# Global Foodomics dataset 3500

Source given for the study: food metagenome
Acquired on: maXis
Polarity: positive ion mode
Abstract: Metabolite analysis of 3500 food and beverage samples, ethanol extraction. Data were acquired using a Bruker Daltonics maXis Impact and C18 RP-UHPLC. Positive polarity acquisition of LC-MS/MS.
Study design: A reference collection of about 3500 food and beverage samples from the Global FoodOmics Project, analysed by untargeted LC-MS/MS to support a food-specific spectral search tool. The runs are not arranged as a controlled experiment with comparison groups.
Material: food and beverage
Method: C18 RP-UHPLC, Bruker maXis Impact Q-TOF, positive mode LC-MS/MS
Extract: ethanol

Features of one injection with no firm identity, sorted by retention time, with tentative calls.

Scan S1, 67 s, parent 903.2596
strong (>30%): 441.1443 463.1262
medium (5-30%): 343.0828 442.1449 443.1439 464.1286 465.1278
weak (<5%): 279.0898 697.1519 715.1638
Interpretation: Ion formula probably C36H48N8NaO14S2+. Another ion of the same compound would help confirm this.

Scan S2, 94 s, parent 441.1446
strong (>30%): 108.0454 [C6H6NO+] 124.0886 [C6H10N3+] 204.0440 [C6H10N3O3S+] 441.1456 [C18H25N4O7S+ precursor]
medium (5-30%): 122.0622 124.0407 [C6H6NO2+] 127.0410 [C6H7O3+] 145.0527 [C7H5N4+] 153.0414 156.0114 186.0334 [C6H8N3O2S+] 238.1094 [C12H16NO4+] 254.1060 270.0960 [C16H16NOS+] 279.0899 286.0923 318.0646 321.1028
weak (<5%): 85.0289 92.0520 93.0596 94.0676 98.0383 109.0301 125.0933 134.0603 [C8H8NO+] 135.0690 150.0574 205.0489 206.0450 213.1158 [C12H13N4+] 220.0938 [C7H14N3O5+] 252.0857 256.1178 319.0693 336.0746
Interpretation: [M+H]+ of C18H24N4O7S, probably Cc1cc(C)nc(NS(=O)(=O)c2ccc(NC3OC(CO)C(O)C(O)C3O)cc2)n1. Likely class: Benzene and substituted derivatives.
Candidates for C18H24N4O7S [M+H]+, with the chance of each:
- Cc1cc(C)nc(NS(=O)(=O)c2ccc(NC3OC(CO)C(O)C(O)C3O)cc2)n1 (0.75)
- other (0.25)

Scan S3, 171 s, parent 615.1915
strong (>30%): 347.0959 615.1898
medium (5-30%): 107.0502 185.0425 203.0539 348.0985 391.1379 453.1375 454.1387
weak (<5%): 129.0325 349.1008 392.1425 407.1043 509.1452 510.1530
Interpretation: Neutral losses: C6H10O5 to 453.1375. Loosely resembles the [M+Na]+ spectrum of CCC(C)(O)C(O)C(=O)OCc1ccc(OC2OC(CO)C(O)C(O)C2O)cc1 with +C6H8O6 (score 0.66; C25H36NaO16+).

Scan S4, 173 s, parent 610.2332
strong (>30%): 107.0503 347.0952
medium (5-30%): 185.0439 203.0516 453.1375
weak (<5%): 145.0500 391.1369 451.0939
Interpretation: Fragments with one fitting formula: 107.0503 C7H7O+. Candidate ion formulas, none certain: C23H41NNaO16+ (score 0.17, explains 100%).

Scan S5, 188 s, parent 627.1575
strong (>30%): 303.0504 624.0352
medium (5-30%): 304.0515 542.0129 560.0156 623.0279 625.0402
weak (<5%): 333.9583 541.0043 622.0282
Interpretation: Ion formula probably C27H31O17+. Some main peaks are unassigned, so the spectrum may be mixed.

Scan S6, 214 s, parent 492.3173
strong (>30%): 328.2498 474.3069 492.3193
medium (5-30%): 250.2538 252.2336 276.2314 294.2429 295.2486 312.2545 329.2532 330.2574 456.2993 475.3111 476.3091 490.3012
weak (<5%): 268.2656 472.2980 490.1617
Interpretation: Neutral losses: H2O to 474.3069, 2 H2O to 456.2993. Candidate ion formulas, none certain: C24H46NO9+ (score 0.83, explains 72%); C28H46NO4S+ (score 0.16, explains 81%). If right, neutral C24H45NO9, [M+H]+. If C24H46NO9+: peaks explained: 474.3069 C24H44NO8+, 456.2993 C24H42NO7+, 328.2498 C18H34NO4+, 312.2545 C18H34NO3+, 294.2429 C18H32NO2+, 252.2336 C16H30NO+, 250.2538 C17H32N+.

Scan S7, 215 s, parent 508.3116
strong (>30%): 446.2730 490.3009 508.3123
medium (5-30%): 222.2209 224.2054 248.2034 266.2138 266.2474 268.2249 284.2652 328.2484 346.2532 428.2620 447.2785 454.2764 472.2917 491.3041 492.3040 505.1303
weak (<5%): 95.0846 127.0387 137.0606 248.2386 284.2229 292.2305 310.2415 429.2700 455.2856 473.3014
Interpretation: Neutral losses: H2O to 490.3009, 2 H2O to 472.2917.

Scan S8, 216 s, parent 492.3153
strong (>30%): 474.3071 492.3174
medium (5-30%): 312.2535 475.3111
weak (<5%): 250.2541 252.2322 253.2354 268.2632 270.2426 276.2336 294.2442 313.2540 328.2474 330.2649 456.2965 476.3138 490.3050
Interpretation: Neutral losses: H2O to 474.3071, 2 H2O to 456.2965. Candidate ion formulas, none certain: C28H46NO4S+ (score 0.86, explains 88%). If C28H46NO4S+: assigned ions: 474.3071 C28H44NO3S+, 456.2965 C28H42NO2S+, 312.2535 C18H34NO3+, 294.2442 C18H32NO2+, 276.2336 C18H30NO+, 270.2426 C16H32NO2+, 252.2322 C16H30NO+, 250.2541 C17H32N+.

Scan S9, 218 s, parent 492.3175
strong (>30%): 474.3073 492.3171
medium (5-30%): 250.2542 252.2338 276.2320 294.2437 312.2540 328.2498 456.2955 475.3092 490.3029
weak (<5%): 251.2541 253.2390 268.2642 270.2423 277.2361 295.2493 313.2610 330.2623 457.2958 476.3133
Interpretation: Neutral losses: H2O to 474.3073, C6H12O6 to 312.2540.

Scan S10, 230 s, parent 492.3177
strong (>30%): 268.2642 [C17H34NO+] 312.2545 [C18H34NO3+] 330.2648 [C18H36NO4+] 492.3175 [C24H46NO9+ precursor]
medium (5-30%): 250.2538 [C17H32N+] 269.2679 294.2439 [C18H32NO2+] 313.2578 331.2682 474.3067 [C24H44NO8+ (loss of H2O)]
weak (<5%): 85.0297 127.0397 251.2574 252.2339 276.2337 332.2711 475.3098
Interpretation: Ion formula probably C24H46NO9+. Likely class: Fatty Acyls.

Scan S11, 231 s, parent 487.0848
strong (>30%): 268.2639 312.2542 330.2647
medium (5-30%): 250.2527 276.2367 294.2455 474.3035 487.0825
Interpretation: The ion is C21H20NaO12+. A better scan would help confirm this. Some main peaks are unassigned, so the spectrum may be mixed.

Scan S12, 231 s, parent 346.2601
strong (>30%): 266.2485 [C17H32NO+ (loss of CH4O4)] 282.2418 284.2582 [C17H34NO2+ (loss of CH2O3)] 328.2482 [C18H34NO4+ (loss of H2O)] 346.2608 [C18H36NO5+ precursor]
medium (5-30%): 252.2323 [C16H30NO+ (loss of C2H6O4)] 267.2504 281.0950 310.2346 329.2494
weak (<5%): 283.2470 285.2607 318.1956
Interpretation: Ion formula probably C18H36NO5+.
Candidates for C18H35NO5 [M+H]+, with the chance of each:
- 2-[3-(dodecylamino)-2-hydroxypropyl]propanedioic acid, CCCCCCCCCCCCNCC(O)CC(C(=O)O)C(=O)O (0.10)
- Broussonetine C, O=C(CCCO)CCCCCCCCCC1NC(CO)C(O)C1O (0.10)
- other (0.80)

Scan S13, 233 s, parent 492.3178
strong (>30%): 312.2546 [C18H34NO3+] 330.2653 [C18H36NO4+] 492.3178 [C24H46NO9+ precursor]
medium (5-30%): 250.2543 [C17H32N+] 268.2644 [C17H34NO+] 269.2679 294.2433 [C18H32NO2+] 313.2570 331.2680 474.3073 [C24H44NO8+ (loss of H2O)]
weak (<5%): 127.0404 251.2573 252.2329 332.2708 475.3109
Interpretation: C24H46NO9+; most likely C24H45NO9 as [M+H]+. No structure assigned. Likely class: Fatty Acyls.

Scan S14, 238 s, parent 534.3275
strong (>30%): 474.3076 [C23H41N5NaO4+ (loss of C2H4O2)] 534.3275 [C25H45N5NaO6+ precursor]
medium (5-30%): 250.2550 [C17H32N+] 252.2314 [C14H31NNaO+] 276.2319 312.2549 372.2772 475.3113
weak (<5%): 294.2444 310.2734 [C17H37NNaO2+] 354.2646 456.2975 457.3006 476.3141 516.3179
Interpretation: Ion formula probably C25H45N5NaO6+. Another ion of the same compound would help confirm this.

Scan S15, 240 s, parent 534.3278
strong (>30%): 474.3058 [C23H41N5NaO4+ (loss of C2H4O2)] 475.3109 534.3276 [C25H45N5NaO6+ precursor]
medium (5-30%): 250.2527 252.2331 276.2339 [C18H30NO+] 294.2430 312.2513 456.2974 516.3176 [C25H43N5NaO5+ (loss of H2O)]
weak (<5%): 163.0399 253.2387 310.2775 354.2629 372.2751 457.3094 476.3107 492.3127 517.3177 531.2803
Interpretation: Ion formula probably C25H45N5NaO6+. Another ion of the same compound would help confirm this.

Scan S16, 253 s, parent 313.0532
strong (>30%): 124.0880 [C6H10N3+] 142.0064 [C6H5ClNO+] 204.0449 [C11H9ClN2+•]
medium (5-30%): 90.0357 95.0608 [C5H7N2+] 102.0116 122.0727 [C6H8N3+] 123.0793 [C6H9N3+•] 125.0899 126.0116 [C6H5ClN+] 127.0190 144.0035 186.0342 189.9729 [C6H5ClNO2S+] 191.9699 211.0996 [C12H11N4+] 313.0532 [C12H14ClN4O2S+ precursor]
weak (<5%): 81.0464 96.0676 107.0609 108.0466 112.9798 114.0110 125.0732 128.0075 129.0172 130.0067 143.0079 190.9757 205.0477 206.0416 212.1035 213.1127 247.0743
Interpretation: Tentatively Cc1cc(C)nc(NS(=O)(=O)c2ccc(N)c(Cl)c2)n1 (C12H13ClN4O2S, [M+H]+). Likely class: Benzene and substituted derivatives.
Candidates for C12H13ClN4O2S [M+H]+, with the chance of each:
- Cc1cc(C)nc(NS(=O)(=O)c2ccc(N)c(Cl)c2)n1 (0.65)
- Cc1cc(C)nc(NS(=O)(=O)c2ccc(N)cc2Cl)n1 (0.05)
- other (0.30)
